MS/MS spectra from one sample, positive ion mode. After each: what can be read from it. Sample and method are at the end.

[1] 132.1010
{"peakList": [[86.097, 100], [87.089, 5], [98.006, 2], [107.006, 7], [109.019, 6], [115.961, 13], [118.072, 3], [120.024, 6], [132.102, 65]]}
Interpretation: Tentatively Leucine, CC(C)CC(N)C(=O)O or a related isomer (C6H13NO2, [M+H]+). Class: Carboxylic acids and derivatives. RT 11.6 min.
Ranked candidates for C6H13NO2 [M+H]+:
Leucine, CC(C)CC(N)C(=O)O (0.51)
Isoleucine, CCC(C)C(N)C(=O)O (0.07)
not listed (0.42)
Annotated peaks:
86.097 C5H12N+ (loss of CH2O2)
132.102 C6H14NO2+ precursor

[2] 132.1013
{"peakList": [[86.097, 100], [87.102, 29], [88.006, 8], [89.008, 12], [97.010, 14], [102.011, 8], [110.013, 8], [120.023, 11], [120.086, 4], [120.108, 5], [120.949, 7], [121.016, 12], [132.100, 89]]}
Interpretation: Likely formula C6H13NO2 ([M+H]+, ion C6H14NO2+). A better scan would help confirm this. RT 11.6 min.
Ranked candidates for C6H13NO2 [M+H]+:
Leucine, CC(C)CC(N)C(=O)O (0.47)
Isoleucine, CCC(C)C(N)C(=O)O (0.06)
not listed (0.47)
Annotated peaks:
86.097 C5H12N+ (loss of CH2O2)
132.100 C6H14NO2+ precursor

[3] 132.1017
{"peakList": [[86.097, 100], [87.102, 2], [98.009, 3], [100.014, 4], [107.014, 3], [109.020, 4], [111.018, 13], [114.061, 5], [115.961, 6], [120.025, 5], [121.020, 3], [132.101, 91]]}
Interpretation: Tentatively Leucine, CC(C)CC(N)C(=O)O or a related isomer (C6H13NO2, [M+H]+). Class: Carboxylic acids and derivatives. A better scan would help confirm this. RT 11.7 min.
Ranked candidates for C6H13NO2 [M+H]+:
Leucine, CC(C)CC(N)C(=O)O (0.58)
Isoleucine, CCC(C)C(N)C(=O)O (0.08)
not listed (0.34)
Annotated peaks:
86.097 C5H12N+ (loss of CH2O2)
132.101 C6H14NO2+ precursor

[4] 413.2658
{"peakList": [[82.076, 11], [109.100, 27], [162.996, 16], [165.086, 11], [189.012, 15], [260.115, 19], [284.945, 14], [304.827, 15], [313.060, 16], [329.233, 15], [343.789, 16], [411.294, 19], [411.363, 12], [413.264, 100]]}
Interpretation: Tentative composition C24H38NaO4+. A better scan would help confirm this. Much of the strong signal is not assigned to this ion. RT 11.7 min.

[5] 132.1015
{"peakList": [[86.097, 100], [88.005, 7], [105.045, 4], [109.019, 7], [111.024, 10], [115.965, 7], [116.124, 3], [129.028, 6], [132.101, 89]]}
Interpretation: Tentatively Leucine, CC(C)CC(N)C(=O)O or a related isomer (C6H13NO2, [M+H]+). Class: Carboxylic acids and derivatives. RT 11.7 min.
Ranked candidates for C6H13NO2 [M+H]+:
Leucine, CC(C)CC(N)C(=O)O (0.51)
Isoleucine, CCC(C)C(N)C(=O)O (0.07)
not listed (0.42)
Annotated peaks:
86.097 C5H12N+ (loss of CH2O2)
132.101 C6H14NO2+ precursor

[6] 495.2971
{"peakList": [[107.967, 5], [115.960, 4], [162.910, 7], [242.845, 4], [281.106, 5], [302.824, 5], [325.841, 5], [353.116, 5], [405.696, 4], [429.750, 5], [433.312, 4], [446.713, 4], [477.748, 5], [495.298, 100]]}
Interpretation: Tentative composition C29H45NaO3P+. Another ion of the same compound would help confirm this. RT 11.7 min.

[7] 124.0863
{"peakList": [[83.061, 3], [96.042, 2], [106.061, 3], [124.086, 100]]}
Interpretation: Tentative composition C6H10N3+. RT 11.8 min.

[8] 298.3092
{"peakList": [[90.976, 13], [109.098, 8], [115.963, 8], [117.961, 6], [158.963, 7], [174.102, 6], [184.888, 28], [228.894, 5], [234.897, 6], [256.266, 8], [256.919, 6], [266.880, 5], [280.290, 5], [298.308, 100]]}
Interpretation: Tentative composition C19H40NO+. A better scan would help confirm this. RT 11.9 min.

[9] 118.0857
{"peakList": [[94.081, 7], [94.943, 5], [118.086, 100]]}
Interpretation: Composition C5H12NO2+; not identified further. A better scan would help confirm this. RT 11.9 min.

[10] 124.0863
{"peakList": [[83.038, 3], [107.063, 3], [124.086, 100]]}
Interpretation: Composition C6H10N3+; not identified further. A better scan would help confirm this. RT 11.9 min.

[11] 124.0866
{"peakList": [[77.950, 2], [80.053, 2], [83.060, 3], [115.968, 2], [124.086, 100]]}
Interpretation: Composition C6H10N3+; not identified further. RT 12.0 min.

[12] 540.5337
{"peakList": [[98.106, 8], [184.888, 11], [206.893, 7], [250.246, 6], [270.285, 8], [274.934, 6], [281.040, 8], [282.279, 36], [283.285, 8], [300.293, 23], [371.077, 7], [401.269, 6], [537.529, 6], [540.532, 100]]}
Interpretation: Tentative composition C34H70NO3+. A better scan would help confirm this. RT 12.0 min.

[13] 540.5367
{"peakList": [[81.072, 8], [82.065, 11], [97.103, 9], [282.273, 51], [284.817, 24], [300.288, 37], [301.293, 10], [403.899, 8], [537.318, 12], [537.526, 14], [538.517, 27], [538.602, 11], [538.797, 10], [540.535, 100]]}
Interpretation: Tentative composition C34H70NO3+. A better scan would help confirm this. RT 12.0 min.

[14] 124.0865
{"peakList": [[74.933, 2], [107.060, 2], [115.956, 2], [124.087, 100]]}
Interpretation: Tentative composition C6H10N3+. RT 12.0 min.

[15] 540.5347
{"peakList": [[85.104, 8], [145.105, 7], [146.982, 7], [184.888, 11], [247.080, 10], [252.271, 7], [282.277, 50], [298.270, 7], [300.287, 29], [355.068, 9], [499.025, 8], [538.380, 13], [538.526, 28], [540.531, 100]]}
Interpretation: Tentative composition C34H70NO3+. RT 12.0 min.

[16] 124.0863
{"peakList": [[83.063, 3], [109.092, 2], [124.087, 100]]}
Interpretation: Composition C6H10N3+; not identified further. A better scan would help confirm this. RT 12.0 min.

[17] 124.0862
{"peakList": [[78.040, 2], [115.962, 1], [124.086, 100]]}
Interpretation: Tentative composition C6H10N3+. A better scan would help confirm this. RT 12.1 min.

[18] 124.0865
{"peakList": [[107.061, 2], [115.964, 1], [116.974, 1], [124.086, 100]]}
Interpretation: Likely formula C6H9N3 ([M+H]+, ion C6H10N3+). RT 12.1 min.

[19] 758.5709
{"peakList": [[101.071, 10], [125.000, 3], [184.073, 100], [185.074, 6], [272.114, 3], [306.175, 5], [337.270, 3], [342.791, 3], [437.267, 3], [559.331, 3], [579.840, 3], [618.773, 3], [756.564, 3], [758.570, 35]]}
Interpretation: Likely the lipid PC 34:2 (C42H80NO8P, [M+H]+). RT 12.1 min.
Annotated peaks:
184.073 C5H15NO4P+

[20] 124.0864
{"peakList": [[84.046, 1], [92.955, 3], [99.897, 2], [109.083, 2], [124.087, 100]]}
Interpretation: Tentative composition C6H10N3+. A better scan would help confirm this. RT 12.2 min.

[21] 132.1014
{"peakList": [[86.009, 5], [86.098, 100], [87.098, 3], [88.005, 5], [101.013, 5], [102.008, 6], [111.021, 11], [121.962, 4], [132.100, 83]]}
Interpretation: Tentatively Leucine, CC(C)CC(N)C(=O)O or a related isomer (C6H13NO2, [M+H]+). A better scan would help confirm this. RT 12.2 min.
Ranked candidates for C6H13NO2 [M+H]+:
Leucine, CC(C)CC(N)C(=O)O (0.67)
Isoleucine, CCC(C)C(N)C(=O)O (0.04)
not listed (0.29)
Annotated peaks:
86.098 C5H12N+ (loss of CH2O2)
132.100 C6H14NO2+ precursor

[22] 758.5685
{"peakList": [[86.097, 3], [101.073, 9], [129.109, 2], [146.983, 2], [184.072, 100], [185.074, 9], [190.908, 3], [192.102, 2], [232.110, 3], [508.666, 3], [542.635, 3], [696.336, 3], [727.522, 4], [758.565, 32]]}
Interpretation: Likely formula C42H80NO8P ([M+H]+, ion C42H81NO8P+). Class: Glycerophospholipids. RT 12.2 min.
Annotated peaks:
184.072 C5H15NO4P+
758.565 C42H81NO8P+ precursor

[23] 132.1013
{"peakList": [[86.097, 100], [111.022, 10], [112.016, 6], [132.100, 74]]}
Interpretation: Tentatively Leucine, CC(C)CC(N)C(=O)O or a related isomer (C6H13NO2, [M+H]+). Class: Carboxylic acids and derivatives. RT 12.2 min.
Ranked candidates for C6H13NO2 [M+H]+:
Leucine, CC(C)CC(N)C(=O)O (0.64)
Isoleucine, CCC(C)C(N)C(=O)O (0.06)
not listed (0.30)
Annotated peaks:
86.097 C5H12N+ (loss of CH2O2)
132.100 C6H14NO2+ precursor

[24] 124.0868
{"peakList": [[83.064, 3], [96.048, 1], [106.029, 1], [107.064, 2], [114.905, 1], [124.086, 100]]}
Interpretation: Tentative composition C6H10N3+. RT 12.3 min.

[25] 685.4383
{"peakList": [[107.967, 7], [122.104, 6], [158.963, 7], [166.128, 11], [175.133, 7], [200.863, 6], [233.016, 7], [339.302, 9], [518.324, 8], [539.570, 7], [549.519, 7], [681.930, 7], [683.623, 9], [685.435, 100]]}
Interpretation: Composition C42H63NaO4P+; not identified further. Another ion of the same compound would help confirm this. RT 12.3 min.

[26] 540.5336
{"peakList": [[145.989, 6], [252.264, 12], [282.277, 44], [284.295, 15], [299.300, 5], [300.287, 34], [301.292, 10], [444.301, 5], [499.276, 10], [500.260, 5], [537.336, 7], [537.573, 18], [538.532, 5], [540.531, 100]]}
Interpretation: Tentative composition C34H70NO3+. A better scan would help confirm this. RT 12.5 min.

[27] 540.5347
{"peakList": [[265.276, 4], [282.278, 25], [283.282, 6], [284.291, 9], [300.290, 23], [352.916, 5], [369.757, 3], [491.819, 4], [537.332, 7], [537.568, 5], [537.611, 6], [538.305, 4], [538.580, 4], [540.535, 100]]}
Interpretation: Tentative composition C34H70NO3+. RT 12.6 min.

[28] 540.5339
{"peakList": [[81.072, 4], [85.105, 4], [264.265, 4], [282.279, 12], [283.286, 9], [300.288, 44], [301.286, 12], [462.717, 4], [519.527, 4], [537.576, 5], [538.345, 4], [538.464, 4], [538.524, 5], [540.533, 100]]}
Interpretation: Tentative composition C34H70NO3+. RT 12.6 min.
Annotated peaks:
282.279 C18H36NO+
300.288 C18H38NO2+
540.533 C34H70NO3+ precursor

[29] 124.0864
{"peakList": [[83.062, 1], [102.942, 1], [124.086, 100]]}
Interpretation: Composition C6H10N3+; not identified further. A better scan would help confirm this. RT 12.6 min.

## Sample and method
Acquired on: maXis
Sample: run type: blank
Dataset: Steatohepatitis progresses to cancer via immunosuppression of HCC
